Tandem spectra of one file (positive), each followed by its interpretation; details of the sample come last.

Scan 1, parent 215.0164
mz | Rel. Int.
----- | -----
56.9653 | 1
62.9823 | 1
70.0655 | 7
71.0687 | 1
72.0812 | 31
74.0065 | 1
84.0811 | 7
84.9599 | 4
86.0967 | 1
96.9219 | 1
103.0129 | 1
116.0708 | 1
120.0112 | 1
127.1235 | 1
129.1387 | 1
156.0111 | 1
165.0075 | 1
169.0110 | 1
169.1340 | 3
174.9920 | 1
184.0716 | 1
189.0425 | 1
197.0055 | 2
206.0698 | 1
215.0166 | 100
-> Ranked ion formulas (unconfirmed): C4H11N2O4S2+, score 0.31. Observed at 21 s.

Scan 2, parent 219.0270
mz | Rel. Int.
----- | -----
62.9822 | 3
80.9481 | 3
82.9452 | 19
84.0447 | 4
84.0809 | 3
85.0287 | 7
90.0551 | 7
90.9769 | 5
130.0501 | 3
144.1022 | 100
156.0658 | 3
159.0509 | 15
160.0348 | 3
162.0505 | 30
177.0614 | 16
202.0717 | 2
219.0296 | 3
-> Best ion formula, uncertain: C6H12KO6+. This ion alone may not settle the call. Much of the strong signal is not assigned to this ion. Observed at 18 s.

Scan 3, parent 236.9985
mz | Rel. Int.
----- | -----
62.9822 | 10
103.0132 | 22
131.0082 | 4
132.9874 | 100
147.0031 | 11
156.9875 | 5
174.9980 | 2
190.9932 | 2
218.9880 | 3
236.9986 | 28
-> Ranked ion formulas (unconfirmed): C8H10ClO4S+, score 0.09. Observed at 20 s.

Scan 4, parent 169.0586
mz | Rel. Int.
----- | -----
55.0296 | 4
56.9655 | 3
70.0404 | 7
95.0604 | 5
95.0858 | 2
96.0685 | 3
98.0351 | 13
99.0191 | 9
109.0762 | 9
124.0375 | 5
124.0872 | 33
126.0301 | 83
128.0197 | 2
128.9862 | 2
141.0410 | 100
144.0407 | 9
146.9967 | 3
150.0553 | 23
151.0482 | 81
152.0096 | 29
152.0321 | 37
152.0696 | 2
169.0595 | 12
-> Ion formula C5H10N2NaO3+; adduct and structure open. Observed at 20 s.

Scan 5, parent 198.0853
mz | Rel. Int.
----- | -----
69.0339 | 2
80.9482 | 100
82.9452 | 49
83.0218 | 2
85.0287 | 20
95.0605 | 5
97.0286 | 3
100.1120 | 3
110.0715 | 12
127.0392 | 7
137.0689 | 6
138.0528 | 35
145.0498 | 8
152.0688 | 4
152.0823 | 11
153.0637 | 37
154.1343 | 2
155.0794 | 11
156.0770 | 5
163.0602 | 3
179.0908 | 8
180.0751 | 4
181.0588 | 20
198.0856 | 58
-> Best structure, with high confidence: Citrulline, NC(=O)NCCCC(N)C(=O)O (C6H13N3O3, [M+Na]+). Observed at 19 s.

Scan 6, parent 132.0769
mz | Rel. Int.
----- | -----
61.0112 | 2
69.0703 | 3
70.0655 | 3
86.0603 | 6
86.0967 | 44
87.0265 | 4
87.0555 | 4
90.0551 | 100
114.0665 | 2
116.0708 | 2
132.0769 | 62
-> Likely Creatine, CN(CC(=O)O)C(=N)N (C4H9N3O2, [M+H]+). Likely class: Carboxylic acids and derivatives. Observed at 18 s.
Peak formulas, by exact mass: 90.0551 = C3H8NO2+; 132.0769 = C4H10N3O2+ (precursor)
Candidates for C4H9N3O2 [M+H]+, with the chance of each: Creatine, CN(CC(=O)O)C(=N)N: 89%; none of these: 11%

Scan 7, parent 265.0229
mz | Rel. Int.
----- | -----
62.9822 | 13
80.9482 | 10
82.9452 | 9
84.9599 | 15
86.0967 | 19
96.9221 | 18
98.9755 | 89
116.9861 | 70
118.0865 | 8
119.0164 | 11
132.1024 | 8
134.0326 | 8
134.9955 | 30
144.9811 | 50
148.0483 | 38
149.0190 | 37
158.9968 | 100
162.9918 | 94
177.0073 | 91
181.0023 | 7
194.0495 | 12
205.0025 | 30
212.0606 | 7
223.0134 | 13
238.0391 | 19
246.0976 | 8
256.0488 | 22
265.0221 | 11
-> Likely calcium adduct ion: CaC7H13O8+. Observed at 21 s.

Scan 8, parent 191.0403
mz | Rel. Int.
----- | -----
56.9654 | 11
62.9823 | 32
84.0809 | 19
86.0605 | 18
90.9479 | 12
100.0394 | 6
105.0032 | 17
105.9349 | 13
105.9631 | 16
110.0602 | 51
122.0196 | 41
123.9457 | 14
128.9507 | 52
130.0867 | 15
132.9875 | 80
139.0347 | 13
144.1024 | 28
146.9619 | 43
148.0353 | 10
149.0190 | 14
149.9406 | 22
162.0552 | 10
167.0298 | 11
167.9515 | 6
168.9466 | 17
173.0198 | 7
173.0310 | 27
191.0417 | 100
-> Mass differences fit H2O to 173.0310, HNCO to 148.0353. Observed at 24 s.

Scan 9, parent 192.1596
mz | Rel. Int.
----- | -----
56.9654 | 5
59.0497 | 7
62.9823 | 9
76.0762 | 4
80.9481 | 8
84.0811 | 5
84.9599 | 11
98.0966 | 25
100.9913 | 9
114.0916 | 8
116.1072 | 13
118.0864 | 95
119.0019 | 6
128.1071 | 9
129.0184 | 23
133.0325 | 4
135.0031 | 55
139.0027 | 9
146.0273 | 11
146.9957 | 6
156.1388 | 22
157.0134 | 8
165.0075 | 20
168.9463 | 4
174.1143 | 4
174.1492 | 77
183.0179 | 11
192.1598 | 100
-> Tentatively Triisopropanolamine, CC(O)CN(CC(C)O)CC(C)O (C9H21NO3, [M+H]+). Observed at 21 s.
Peak formulas, by exact mass: 59.0497 = C3H7O+; 76.0762 = C3H10NO+; 84.0811 = C5H10N+; 98.0966 = C6H12N+; 114.0916 = C6H12NO+; 116.1072 = C6H14NO+; 118.0864 = C5H12NO2+; 128.1071 = C7H14NO+; 156.1388 = C9H18NO+; 174.1492 = C9H20NO2+; 192.1598 = C9H22NO3+ (precursor)
Candidates for C9H21NO3 [M+H]+, with the chance of each: Triisopropanolamine, CC(O)CN(CC(C)O)CC(C)O: 57%; none of these: 43%

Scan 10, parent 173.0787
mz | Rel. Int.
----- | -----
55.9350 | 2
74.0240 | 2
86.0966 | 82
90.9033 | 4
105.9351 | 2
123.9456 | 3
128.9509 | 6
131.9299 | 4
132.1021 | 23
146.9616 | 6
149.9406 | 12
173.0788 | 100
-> Reads as inorganic or metal-containing ion. A better scan would help confirm this. Observed at 23 s.

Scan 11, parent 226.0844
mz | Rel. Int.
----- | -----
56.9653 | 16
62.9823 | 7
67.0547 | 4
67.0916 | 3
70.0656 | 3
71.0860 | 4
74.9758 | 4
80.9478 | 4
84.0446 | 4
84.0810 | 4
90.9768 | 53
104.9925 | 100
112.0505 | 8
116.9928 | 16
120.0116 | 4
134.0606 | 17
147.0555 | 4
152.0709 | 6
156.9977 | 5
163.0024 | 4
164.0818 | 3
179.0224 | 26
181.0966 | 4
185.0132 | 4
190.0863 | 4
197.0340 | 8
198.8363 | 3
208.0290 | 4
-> Small ions: 152.0709 C8H10NO2+. Observed at 25 s.

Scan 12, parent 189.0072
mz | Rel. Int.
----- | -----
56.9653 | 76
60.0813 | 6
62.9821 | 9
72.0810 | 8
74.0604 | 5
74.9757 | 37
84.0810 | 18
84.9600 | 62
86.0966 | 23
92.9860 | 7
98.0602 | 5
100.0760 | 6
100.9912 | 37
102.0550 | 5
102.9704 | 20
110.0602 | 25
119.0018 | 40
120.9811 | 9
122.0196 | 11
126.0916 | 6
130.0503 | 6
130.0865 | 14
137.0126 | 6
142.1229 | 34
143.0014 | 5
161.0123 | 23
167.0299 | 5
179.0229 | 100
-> Likely calcium adduct ion: CaC5H9O5+. Observed at 25 s.

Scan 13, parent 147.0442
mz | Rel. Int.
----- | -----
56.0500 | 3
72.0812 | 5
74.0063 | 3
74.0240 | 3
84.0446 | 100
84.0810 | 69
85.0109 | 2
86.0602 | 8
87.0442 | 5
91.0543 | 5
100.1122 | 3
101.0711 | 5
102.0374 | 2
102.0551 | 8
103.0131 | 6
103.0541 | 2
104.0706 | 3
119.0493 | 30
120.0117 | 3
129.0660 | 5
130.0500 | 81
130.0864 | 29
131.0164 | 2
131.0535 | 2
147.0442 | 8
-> Mass differences fit CO to 119.0493. Small ions: 91.0543 C7H7+, 86.0602 C4H8NO+, 84.0810 C5H10N+, 84.0446 C4H6NO+. Often a marker: 84.0810 (lysine or pipecolate immonium), 84.0446 (glutamate or glutamine fragment); isomers are possible. Observed at 22 s.

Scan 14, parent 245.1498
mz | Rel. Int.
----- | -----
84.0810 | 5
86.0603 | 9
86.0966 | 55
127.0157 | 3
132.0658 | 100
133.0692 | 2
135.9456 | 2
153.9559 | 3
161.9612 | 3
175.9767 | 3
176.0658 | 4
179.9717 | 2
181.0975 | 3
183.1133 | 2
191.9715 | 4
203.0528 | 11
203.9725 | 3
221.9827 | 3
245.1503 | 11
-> [M+H]+ of C11H20N2O4; a weak lead is CC(C)CC(N)C(=O)N1CC(O)CC1C(=O)O or something close to it. Likely class: Carboxylic acids and derivatives. Observed at 25 s.
Peak formulas, by exact mass: 84.0810 = C5H10N+; 86.0603 = C4H8NO+; 86.0966 = C5H12N+; 132.0658 = C5H10NO3+; 245.1503 = C11H21N2O4+ (precursor)
Candidates for C11H20N2O4 [M+H]+, with the chance of each: CC(C)CC(N)C(=O)N1CC(O)CC1C(=O)O: 68%; isoleucyl-hydroxyproline, CCC(C)C(N)C(=O)N1CC(O)CC1C(=O)O: 13%; none of these: 19%

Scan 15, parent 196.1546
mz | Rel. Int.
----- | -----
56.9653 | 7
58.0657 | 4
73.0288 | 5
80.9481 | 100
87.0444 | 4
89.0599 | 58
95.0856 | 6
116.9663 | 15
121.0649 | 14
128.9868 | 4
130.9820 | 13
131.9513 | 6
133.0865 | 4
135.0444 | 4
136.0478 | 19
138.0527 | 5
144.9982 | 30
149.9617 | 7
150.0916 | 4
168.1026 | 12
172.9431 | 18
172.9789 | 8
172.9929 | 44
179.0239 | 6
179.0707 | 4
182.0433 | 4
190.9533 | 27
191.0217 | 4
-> Ion formula C8H22NO4+; adduct and structure open. A better scan would help confirm this. Much of the strong signal is not assigned to this ion. Observed at 25 s.

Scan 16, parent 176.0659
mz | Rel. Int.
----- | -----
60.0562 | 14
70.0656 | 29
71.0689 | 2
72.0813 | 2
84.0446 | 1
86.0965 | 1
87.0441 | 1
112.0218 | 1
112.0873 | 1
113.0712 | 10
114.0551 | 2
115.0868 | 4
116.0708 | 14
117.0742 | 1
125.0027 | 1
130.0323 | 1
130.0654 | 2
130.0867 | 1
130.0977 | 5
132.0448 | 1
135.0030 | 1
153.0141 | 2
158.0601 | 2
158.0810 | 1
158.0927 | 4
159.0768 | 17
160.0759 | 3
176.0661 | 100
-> Small ions: 113.0712 C5H9N2O+. Observed at 23 s.

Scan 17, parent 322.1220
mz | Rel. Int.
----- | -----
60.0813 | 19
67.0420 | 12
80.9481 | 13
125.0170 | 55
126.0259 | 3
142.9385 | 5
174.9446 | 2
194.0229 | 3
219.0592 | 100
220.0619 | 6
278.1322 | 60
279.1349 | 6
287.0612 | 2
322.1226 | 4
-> Ranked ion formulas (unconfirmed): C15H20N3O3S+, score 0.81. The first would be C15H19N3O3S as [M+H]+. Under C15H20N3O3S+: fragment formulas: 278.1322 C14H20N3OS+, 219.0592 C11H11N2OS+, 125.0170 C5H5N2S+, 60.0813 C3H10N+. Mass differences fit CO2 to 278.1322. Observed at 27 s.

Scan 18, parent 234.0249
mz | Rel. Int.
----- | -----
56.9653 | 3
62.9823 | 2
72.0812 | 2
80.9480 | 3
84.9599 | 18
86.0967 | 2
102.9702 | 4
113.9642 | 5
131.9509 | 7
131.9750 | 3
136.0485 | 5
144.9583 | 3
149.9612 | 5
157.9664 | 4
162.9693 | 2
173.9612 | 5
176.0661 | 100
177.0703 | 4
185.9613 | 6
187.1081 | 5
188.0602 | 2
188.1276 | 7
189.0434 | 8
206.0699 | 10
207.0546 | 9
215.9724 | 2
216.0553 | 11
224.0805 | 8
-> Best ion formula, uncertain: C4H10N3NaO5P+. The call may need more than this one scan. Much of the strong signal is not assigned to this ion. Observed at 25 s.

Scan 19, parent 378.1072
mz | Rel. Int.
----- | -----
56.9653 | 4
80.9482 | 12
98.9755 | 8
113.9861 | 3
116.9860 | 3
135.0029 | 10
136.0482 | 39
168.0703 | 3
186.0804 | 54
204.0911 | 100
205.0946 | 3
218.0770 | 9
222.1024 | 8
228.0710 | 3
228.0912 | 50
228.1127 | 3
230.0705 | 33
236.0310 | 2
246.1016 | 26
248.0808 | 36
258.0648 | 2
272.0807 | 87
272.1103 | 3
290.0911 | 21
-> Unknown. Observed at 27 s.
